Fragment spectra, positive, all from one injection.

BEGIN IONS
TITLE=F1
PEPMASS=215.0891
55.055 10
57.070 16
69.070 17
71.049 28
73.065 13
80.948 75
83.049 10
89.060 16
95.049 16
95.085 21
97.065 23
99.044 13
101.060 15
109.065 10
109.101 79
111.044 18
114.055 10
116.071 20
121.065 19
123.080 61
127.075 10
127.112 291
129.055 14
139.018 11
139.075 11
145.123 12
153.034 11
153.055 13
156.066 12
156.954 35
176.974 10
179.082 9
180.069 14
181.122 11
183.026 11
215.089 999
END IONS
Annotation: C8H16NaO5+; most likely C8H16O5 as [M+Na]+. No structure assigned. Confidence 0.84. Eluted at 6.3 min.
Peak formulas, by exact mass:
57.070: C4H9+ loss of C4H7NaO5
69.070: C5H9+ loss of C3H7NaO5
71.049: C4H7O+ loss of C4H9NaO4
73.065: C4H9O+ loss of C4H7NaO4
89.060: C4H9O2+ loss of C4H7NaO3
95.049: C6H7O+ loss of C2H9NaO4
95.085: C7H11+ loss of CH5NaO5
97.065: C6H9O+ loss of C2H7NaO4
99.044: C5H7O2+ loss of C3H9NaO3
101.060: C5H9O2+ loss of C3H7NaO3
111.044: C6H7O2+ loss of C2H9NaO3
121.065: C8H9O+ loss of H7NaO4
123.080: C8H11O+ loss of H5NaO4
129.055: C6H9O3+ loss of C2H7NaO2
215.089: C8H16NaO5+ precursor

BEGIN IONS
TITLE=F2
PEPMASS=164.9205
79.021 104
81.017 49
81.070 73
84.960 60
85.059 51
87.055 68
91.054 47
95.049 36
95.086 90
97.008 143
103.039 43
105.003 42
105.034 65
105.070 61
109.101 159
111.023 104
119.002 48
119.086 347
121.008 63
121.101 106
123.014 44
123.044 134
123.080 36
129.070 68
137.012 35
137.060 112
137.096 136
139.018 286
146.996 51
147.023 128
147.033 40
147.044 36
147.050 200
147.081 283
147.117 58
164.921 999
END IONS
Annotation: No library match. Formula: undetermined. Eluted at 6.3 min.

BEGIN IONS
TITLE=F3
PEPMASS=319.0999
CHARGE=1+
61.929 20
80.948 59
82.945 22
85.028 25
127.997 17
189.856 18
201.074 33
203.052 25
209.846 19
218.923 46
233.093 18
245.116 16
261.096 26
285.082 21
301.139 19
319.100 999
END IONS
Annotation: Tentative composition C11H20NaO9+. A better scan would help confirm this. Eluted at 6.3 min.

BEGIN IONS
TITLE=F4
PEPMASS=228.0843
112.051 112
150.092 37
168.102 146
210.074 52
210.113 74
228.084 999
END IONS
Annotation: The ion is C8H15NNaO5+. This ion alone may not settle the call. Eluted at 6.3 min.

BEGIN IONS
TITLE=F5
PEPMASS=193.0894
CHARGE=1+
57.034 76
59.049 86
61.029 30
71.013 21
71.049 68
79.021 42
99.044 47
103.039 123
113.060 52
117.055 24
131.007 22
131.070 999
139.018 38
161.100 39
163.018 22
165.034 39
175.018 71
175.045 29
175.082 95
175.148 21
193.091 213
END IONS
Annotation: Tentative composition C8H17O3S+. Confidence 0.87. Eluted at 6.4 min.
Peak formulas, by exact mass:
57.034: C3H5O+ loss of C5H12O2S
59.049: C3H7O+ loss of C5H10O2S
71.049: C4H7O+ loss of C4H10O2S
79.021: C2H7OS+ loss of C6H10O2
99.044: C5H7O2+ loss of C3H10OS
103.039: C4H7O3+ loss of C4H10S
113.060: C6H9O2+ loss of C2H8OS
131.070: C6H11O3+ loss of C2H6S
193.091: C8H17O3S+ precursor

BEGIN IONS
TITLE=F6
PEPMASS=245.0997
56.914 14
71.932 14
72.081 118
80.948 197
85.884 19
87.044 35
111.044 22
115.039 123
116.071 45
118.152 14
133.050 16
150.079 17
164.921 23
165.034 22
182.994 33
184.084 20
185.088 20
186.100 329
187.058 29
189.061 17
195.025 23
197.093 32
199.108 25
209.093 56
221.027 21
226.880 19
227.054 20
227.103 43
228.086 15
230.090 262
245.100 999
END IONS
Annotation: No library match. Formula: undetermined. Small ions: 116.071 C5H10NO2+, 87.044 C4H7O2+, 72.081 C4H10N+. Eluted at 6.4 min.

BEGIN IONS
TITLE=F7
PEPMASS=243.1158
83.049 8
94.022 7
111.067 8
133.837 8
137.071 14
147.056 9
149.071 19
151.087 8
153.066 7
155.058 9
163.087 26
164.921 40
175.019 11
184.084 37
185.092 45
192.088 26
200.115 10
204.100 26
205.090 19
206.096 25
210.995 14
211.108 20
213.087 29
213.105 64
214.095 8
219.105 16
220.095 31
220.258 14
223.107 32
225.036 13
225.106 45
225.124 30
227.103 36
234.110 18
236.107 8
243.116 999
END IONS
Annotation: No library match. Formula: undetermined. Precursor loses H2O to 225.106, CH2O to 213.105. Small ions: 153.066 C7H9N2O2+, 151.087 C8H11N2O+, 137.071 C7H9N2O+, 83.049 C5H7O+. Eluted at 6.4 min.

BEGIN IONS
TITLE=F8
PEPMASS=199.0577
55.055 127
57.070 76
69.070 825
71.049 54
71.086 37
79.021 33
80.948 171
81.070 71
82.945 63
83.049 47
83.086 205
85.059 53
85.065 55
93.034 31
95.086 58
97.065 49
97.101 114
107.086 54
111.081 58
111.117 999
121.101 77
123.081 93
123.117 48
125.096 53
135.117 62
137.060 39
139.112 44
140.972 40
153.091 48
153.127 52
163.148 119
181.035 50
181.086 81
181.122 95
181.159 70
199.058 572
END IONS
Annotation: Tentative composition C7H12NaO5+. Eluted at 6.4 min.

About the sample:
Source given for the study: environmental samples
Method: laboratory 24
Extract: PPL solid-phase extraction
Material: algae extract 5% in marine DOM
Project: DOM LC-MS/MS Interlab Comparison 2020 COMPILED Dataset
